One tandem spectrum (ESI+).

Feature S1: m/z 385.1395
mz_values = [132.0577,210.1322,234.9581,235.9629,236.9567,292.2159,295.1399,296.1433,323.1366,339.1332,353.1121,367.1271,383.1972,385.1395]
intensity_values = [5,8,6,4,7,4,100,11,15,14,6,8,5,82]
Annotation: Tentative composition C20H21N2O6+. It comes off at 3.3 min.

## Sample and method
Organism: Ramaria formosa
Acquired on: impact HD
Setting: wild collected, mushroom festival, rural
Material: mushroom fruiting body tissue
Extract: methanol
Data set: Mount Pisgah Mushrooms 2019 Samples
Repository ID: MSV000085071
